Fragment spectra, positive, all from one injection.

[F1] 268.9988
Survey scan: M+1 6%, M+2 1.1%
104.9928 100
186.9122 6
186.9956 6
Probably not a sample metabolite as such: salt cluster ion, C6H9O6Na4+. A better scan would help confirm this. tR 0.7 min. CE 30.

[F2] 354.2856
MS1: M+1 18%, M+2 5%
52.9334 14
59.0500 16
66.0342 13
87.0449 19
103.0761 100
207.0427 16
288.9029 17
Ion formula probably C17H40NO6+. A better scan would help confirm this. tR 0.7 min. CE 30.
Peak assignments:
m/z 103.0761 C5H11O2+
m/z 87.0449 C4H7O2+
m/z 59.0500 C3H7O+
Possible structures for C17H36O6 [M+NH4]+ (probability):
0.14 CCCCCCOCCOCCOCCOCCOCCOC
0.86 something else

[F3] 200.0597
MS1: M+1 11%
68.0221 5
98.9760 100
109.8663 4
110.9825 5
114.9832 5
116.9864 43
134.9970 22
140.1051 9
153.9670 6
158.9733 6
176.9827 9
Probably not a sample metabolite as such: calcium adduct ion, CaC7H14NO3+. tR 0.7 min. CE 30.

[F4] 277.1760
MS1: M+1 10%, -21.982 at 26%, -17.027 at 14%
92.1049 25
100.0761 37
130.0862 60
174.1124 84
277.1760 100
Ion formula probably C12H25N2O5+. A better scan would help confirm this. tR 0.7 min. CE 30.

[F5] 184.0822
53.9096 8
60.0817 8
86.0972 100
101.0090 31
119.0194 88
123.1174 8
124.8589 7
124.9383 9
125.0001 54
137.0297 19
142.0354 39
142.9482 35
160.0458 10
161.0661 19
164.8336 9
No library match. No formula scored well. Losses from the precursor: C3H6 to 142.0354. The spectrum may be mixed. tR 0.7 min. CE 30.

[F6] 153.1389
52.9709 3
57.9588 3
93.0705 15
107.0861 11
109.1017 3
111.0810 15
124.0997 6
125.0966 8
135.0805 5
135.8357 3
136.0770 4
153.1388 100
Ion formula probably C9H17N2+. A better scan would help confirm this. The spectrum may be mixed. tR 0.7 min. CE 30.

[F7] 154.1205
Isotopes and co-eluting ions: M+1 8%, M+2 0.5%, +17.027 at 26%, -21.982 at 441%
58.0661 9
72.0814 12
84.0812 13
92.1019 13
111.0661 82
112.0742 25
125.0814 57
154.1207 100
Ion formula probably C7H17NNaO+. A better scan would help confirm this. tR 0.7 min. CE 30.
Peak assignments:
m/z 154.1207 C7H17NNaO+ precursor
m/z 112.0742 C4H11NNaO+
m/z 84.0812 C5H10N+
m/z 72.0814 C4H10N+
m/z 58.0661 C3H8N+
Possible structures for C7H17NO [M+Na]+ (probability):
0.18 N,N-diethylpropan-2-amine oxide, CC[N+]([O-])(CC)C(C)C
0.05 N,N-diethylpropan-1-amine oxide, CCC[N+]([O-])(CC)CC (in silico)
0.77 something else

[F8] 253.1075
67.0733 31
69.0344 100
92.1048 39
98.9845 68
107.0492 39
Likely CCOC(=O)C1CC(=O)C(=C(O)C2CC2)C(=O)C1 or a close isomer (C13H16O5, [M+H]+). The spectrum may be mixed. tR 0.7 min. CE 30.
Peak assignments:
m/z 107.0492 C7H7O+
m/z 69.0344 C4H5O+
Possible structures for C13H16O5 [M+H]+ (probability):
0.45 CCOC(=O)C1CC(=O)C(=C(O)C2CC2)C(=O)C1
0.08 OC1COC2COC(c3ccccc3)OC2C1O
0.06 COC1OC2COC(c3ccccc3)OC2C1O
0.41 something else

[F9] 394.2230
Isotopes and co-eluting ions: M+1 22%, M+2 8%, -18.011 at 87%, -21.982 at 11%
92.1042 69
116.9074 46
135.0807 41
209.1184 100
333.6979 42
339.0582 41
Ion formula probably C21H32NO6+. A better scan would help confirm this. Much of the strong signal is not assigned to this ion. tR 0.7 min. CE 30.

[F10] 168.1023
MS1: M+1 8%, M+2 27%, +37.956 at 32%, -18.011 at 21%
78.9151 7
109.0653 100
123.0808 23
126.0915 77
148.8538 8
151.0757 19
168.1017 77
C9H14NO2+; most likely C9H13NO2 as [M+H]+. No structure assigned. tR 0.7 min. CE 30.
Peak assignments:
m/z 168.1017 C9H14NO2+ precursor
m/z 151.0757 C9H11O2+
m/z 126.0915 C7H12NO+
m/z 123.0808 C8H11O+
m/z 109.0653 C7H9O+
Possible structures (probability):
0.48 Azaspirodecanedione, O=C1CC2(CCCC2)CC(=O)N1 as [M+H]+
0.12 p-Tolyl acetate, CC(=O)Oc1ccc(C)cc1 as [M+NH4]+
0.04 o-Tolyl acetate, CC(=O)Oc1ccccc1C as [M+NH4]+
0.36 something else

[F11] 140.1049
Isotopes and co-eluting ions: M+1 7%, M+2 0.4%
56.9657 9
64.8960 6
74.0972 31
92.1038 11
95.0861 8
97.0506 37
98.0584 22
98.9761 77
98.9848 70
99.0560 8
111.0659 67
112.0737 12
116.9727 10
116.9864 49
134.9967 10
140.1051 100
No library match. No formula scored well. Losses from the precursor: C2H4 to 112.0737, C3H6 to 98.0584. Small ions: 74.0972 C4H12N+. tR 0.7 min. CE 30.

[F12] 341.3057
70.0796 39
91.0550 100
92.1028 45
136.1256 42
Ion formula probably C21H41O3+. A better scan would help confirm this. The spectrum may be mixed. tR 0.7 min. CE 30.
Peak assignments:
m/z 91.0550 C7H7+

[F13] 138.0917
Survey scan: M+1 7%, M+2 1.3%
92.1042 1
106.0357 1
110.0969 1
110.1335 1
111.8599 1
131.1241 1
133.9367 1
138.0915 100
The ion is C8H12NO+. A better scan would help confirm this. tR 0.7 min. CE 30.

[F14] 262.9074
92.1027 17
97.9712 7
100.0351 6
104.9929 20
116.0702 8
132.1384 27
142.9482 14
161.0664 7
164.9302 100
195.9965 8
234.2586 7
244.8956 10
Reads as inorganic or metal-containing ion. A better scan would help confirm this. The spectrum may be mixed. tR 0.7 min. CE 30.

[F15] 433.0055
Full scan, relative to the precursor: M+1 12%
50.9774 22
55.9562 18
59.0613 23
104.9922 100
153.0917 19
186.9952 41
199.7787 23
Probably not a sample metabolite as such: salt cluster ion, C10H15O10Na6+. A better scan would help confirm this. tR 0.7 min. CE 30.

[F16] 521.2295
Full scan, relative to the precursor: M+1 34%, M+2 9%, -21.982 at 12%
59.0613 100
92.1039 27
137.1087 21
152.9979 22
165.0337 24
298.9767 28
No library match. Candidate ion formulas, none certain: C24H38N2NaO7S+ (70% of fragment height). Top candidate: [M+Na]+ of C24H38N2O7S. If C24H38N2NaO7S+: fragment formulas: 152.9979 C2H5N2O4S+, 137.1087 C8H13N2+, 59.0613 C2H7N2+. tR 0.8 min. CE 30.

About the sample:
Sample origin: Homo sapiens
Mass spectrometer: Thermo Q Exactive Orbitrap
Method: positive ion mode, C18 reversed phase
Extract: methanol
Material: melanoma cells
Strain: A375
Run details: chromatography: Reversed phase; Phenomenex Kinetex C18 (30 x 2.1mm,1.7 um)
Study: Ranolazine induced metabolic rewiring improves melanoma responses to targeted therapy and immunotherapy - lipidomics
